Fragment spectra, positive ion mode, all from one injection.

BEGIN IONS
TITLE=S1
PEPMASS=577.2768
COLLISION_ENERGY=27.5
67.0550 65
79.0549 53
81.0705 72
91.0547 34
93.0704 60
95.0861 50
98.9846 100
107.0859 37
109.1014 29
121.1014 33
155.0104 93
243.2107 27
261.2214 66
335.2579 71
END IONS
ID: Tentative composition C27H46O11P+.

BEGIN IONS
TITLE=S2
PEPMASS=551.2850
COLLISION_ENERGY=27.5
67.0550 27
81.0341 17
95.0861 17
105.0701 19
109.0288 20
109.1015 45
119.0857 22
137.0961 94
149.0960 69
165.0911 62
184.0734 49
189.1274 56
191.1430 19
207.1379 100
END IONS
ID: Fragments with one fitting formula: 149.0960 C10H13O+, 137.0961 C9H13O+, 119.0857 C9H11+, 109.1015 C8H13+, 109.0288 C6H5O2+. No formula scored well. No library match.

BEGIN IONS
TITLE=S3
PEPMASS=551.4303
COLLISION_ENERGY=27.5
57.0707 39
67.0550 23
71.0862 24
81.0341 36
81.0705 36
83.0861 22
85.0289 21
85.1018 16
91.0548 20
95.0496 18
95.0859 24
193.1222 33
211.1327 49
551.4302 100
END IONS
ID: Tentative composition C33H59O6+.

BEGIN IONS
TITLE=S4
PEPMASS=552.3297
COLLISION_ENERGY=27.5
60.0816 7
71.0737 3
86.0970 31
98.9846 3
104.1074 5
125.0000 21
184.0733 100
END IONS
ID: Tentatively the lipid PC 18:1;O (C26H50NO9P, [M+H]+).

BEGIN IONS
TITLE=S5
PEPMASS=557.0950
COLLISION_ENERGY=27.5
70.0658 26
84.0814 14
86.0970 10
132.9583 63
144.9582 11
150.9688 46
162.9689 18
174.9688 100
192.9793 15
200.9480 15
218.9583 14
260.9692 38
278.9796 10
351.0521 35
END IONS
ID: Fragments with one fitting formula: 86.0970 C5H12N+. No formula scored well. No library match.

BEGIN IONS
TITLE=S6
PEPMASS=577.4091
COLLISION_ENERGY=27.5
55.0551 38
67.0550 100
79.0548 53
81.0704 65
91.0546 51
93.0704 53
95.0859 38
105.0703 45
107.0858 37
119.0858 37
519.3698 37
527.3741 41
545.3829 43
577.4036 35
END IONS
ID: Precursor loses CH4O to 545.3829. Likely formula C34H56O7 ([M+H]+, ion C34H57O7+).

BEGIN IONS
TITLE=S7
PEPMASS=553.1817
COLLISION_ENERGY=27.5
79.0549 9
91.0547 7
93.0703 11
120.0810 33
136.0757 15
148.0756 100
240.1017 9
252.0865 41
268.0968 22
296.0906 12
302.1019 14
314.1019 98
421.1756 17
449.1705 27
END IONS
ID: Fragments with one fitting formula: 136.0757 C8H10NO+, 120.0810 C8H10N+, 93.0703 C7H9+, 91.0547 C7H7+. Commonly read as 136.0757 (tyrosine immonium), 120.0810 (phenylalanine immonium), though other structures fit. Candidate ion formulas, none certain: C28H29N2O10+ 0.36. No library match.

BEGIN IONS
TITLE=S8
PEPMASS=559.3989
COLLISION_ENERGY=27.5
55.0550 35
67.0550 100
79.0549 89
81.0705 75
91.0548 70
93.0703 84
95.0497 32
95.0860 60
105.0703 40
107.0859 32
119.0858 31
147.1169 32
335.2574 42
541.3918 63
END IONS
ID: Tentative composition C34H55O6+.

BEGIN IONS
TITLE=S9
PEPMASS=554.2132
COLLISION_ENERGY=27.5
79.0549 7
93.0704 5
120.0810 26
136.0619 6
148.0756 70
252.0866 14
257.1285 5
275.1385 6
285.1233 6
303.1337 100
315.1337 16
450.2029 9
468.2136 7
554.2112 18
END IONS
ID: Tentative composition C28H32N3O9+.

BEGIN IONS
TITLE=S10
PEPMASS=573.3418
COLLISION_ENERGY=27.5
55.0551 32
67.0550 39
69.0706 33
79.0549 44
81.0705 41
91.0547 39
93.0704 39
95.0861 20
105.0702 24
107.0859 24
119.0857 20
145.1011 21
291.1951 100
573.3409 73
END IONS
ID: Fragments with one fitting formula: 145.1011 C11H13+, 107.0859 C8H11+, 105.0702 C8H9+, 93.0704 C7H9+, 91.0547 C7H7+. Commonly read as 91.0547 (benzyl or tropylium), though other structures fit. No formula scored well. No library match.

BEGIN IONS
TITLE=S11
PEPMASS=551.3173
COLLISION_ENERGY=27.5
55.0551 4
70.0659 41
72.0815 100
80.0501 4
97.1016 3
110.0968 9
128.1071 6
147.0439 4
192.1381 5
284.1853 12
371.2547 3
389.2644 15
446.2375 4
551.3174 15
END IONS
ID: Precursor loses C6H10O5 to 389.2644. Fragments with one fitting formula: 128.1071 C7H14NO+, 110.0968 C7H12N+. No formula scored well. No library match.

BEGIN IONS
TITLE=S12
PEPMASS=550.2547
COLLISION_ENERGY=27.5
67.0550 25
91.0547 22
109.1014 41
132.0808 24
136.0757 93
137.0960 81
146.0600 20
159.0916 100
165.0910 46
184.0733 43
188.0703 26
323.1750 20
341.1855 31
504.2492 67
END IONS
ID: Precursor loses CH2O2 to 504.2492. Fragments with one fitting formula: 159.0916 C10H11N2+, 137.0960 C9H13O+, 136.0757 C8H10NO+, 132.0808 C9H10N+, 109.1014 C8H13+. Commonly read as 159.0916 (tryptophan immonium), 136.0757 (tyrosine immonium), though other structures fit. Candidate ion formulas, none certain: C30H36N3O7+ 0.86. The first would be C30H35N3O7 as [M+H]+. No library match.

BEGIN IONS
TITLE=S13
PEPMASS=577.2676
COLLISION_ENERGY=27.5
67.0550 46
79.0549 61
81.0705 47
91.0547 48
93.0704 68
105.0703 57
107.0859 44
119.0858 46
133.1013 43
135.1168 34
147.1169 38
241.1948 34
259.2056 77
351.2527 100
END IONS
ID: Tentatively the lipid SQMG 18:4 (C27H44O11S, [M+H]+).

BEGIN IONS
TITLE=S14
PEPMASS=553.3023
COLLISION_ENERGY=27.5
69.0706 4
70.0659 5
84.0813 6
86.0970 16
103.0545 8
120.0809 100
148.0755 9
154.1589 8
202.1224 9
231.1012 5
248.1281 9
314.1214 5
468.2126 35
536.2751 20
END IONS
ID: Fragments with one fitting formula: 154.1589 C10H20N+, 148.0755 C9H10NO+, 120.0809 C8H10N+, 103.0545 C8H7+, 86.0970 C5H12N+. Commonly read as 120.0809 (phenylalanine immonium), 86.0970 (leucine or isoleucine immonium), though other structures fit. Candidate ion formulas, none certain: C30H41N4O6+ 0.36. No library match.

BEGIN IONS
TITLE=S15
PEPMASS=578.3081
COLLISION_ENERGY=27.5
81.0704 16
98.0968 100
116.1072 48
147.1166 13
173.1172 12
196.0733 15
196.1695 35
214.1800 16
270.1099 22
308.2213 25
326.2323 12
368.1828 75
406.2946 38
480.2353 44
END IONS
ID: Tentative composition C30H40N7O5+.
Structure candidates for C30H39N7O5 [M+H]+, most likely first: 0.20 CN1CCCC1COc1nc2c(c(N3CCN(C(=O)OCc4ccccc4)C(C#N)C3)n1)CN(C(=O)OC(C)(C)C)C2 | 0.80 other

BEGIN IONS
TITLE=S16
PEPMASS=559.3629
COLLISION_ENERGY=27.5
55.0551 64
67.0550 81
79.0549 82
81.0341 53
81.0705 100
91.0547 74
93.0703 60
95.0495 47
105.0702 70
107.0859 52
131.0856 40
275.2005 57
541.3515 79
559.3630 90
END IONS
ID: Tentative composition C33H51O7+.

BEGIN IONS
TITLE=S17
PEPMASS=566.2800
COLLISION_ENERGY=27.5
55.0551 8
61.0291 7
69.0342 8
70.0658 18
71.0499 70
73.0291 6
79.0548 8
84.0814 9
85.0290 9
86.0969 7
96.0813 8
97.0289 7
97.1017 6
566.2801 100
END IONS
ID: Fragments with one fitting formula: 97.1017 C7H13+, 97.0289 C5H5O2+, 96.0813 C6H10N+, 86.0969 C5H12N+. No formula scored well. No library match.

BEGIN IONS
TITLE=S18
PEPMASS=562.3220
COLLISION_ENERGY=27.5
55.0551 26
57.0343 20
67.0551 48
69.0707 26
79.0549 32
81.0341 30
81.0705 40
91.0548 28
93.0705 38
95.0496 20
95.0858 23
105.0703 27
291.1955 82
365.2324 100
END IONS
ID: Likely formula C27H44O11 ([M+NH4]+, ion C27H48NO11+).

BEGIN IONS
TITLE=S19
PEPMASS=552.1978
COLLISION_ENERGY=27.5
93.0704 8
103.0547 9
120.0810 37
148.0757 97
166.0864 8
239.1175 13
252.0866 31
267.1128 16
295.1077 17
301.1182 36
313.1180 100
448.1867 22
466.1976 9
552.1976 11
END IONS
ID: Fragments with one fitting formula: 166.0864 C9H12NO2+, 120.0810 C8H10N+, 103.0547 C8H7+, 93.0704 C7H9+. Commonly read as 120.0810 (phenylalanine immonium), though other structures fit. Candidate ion formulas, none certain: C28H30N3O9+ 0.43. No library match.

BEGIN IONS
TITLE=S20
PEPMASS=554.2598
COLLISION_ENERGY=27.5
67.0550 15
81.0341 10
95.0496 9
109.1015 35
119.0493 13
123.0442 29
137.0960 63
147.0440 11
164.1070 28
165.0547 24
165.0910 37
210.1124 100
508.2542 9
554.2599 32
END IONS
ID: Tentative composition C27H40NO11+.

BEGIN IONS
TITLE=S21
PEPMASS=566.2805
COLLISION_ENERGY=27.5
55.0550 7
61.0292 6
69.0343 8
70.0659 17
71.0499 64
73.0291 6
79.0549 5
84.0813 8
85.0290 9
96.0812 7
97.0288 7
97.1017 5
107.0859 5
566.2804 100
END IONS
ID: Fragments with one fitting formula: 97.1017 C7H13+, 97.0288 C5H5O2+, 96.0812 C6H10N+, 85.0290 C4H5O2+, 84.0813 C5H10N+. No formula scored well. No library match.

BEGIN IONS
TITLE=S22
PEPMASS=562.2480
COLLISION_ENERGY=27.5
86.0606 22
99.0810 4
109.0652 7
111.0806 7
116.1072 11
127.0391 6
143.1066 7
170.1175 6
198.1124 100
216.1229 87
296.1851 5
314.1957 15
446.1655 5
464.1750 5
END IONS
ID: Fragments with one fitting formula: 143.1066 C8H15O2+, 116.1072 C6H14NO+, 111.0806 C7H11O+, 109.0652 C7H9O+, 86.0606 C4H8NO+. Candidate ion formulas, none certain: C25H40NO13+ 0.47. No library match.

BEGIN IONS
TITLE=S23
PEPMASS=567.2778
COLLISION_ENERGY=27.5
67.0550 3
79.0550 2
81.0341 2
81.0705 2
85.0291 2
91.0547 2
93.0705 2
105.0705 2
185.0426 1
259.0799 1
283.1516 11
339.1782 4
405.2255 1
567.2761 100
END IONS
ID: Precursor loses C6H10O5 to 405.2255. Fragments with one fitting formula: 91.0547 C7H7+. Commonly read as 91.0547 (benzyl or tropylium), though other structures fit. No formula scored well. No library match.

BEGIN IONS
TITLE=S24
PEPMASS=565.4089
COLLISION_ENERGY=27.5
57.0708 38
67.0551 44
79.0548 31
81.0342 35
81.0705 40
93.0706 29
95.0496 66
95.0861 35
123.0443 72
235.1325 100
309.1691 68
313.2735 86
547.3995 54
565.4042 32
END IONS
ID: Precursor loses H2O to 547.3995. Fragments with one fitting formula: 123.0443 C7H7O2+, 95.0861 C7H11+, 95.0496 C6H7O+. No formula scored well. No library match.

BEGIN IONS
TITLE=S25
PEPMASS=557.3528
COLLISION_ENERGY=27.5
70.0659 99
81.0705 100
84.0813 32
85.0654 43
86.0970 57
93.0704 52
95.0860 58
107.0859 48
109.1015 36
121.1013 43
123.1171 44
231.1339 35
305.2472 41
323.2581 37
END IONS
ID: Fragments with one fitting formula: 123.1171 C9H15+, 107.0859 C8H11+, 95.0860 C7H11+, 93.0704 C7H9+, 86.0970 C5H12N+. Commonly read as 86.0970 (leucine or isoleucine immonium), though other structures fit. No formula scored well. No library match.

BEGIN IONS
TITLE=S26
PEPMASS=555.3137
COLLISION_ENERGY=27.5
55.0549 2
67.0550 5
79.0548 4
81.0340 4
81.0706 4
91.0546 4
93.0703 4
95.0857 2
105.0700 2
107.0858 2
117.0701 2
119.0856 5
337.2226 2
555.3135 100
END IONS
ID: Fragments with one fitting formula: 119.0856 C9H11+, 105.0700 C8H9+, 93.0703 C7H9+, 91.0546 C7H7+, 81.0340 C5H5O+. Commonly read as 91.0546 (benzyl or tropylium), though other structures fit. No formula scored well. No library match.

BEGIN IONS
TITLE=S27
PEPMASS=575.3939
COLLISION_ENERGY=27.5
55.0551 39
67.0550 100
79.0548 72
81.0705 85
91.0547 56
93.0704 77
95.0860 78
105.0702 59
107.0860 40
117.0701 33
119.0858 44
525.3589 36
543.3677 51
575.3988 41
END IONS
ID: Precursor loses CH4O to 543.3677. Likely formula C34H54O7 ([M+H]+, ion C34H55O7+).

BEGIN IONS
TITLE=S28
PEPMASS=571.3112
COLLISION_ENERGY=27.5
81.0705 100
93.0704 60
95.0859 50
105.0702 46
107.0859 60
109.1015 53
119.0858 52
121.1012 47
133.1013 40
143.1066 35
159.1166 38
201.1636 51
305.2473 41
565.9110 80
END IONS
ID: Fragments with one fitting formula: 119.0858 C9H11+, 109.1015 C8H13+, 107.0859 C8H11+, 95.0859 C7H11+, 93.0704 C7H9+. No formula scored well. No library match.

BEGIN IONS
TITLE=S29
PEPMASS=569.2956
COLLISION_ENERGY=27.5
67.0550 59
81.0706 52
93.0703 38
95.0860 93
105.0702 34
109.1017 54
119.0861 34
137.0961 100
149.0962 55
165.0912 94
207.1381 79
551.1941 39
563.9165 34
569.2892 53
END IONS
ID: Fragments with one fitting formula: 165.0912 C10H13O2+, 149.0962 C10H13O+, 137.0961 C9H13O+, 109.1017 C8H13+, 95.0860 C7H11+. No formula scored well. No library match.

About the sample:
Species named by the depositors: Vachellia farnesiana
Mass spectrometer: Q Exactive
Title: Reference metabolome of Vachellia farnesiana, several tissues, redundant spectra removed
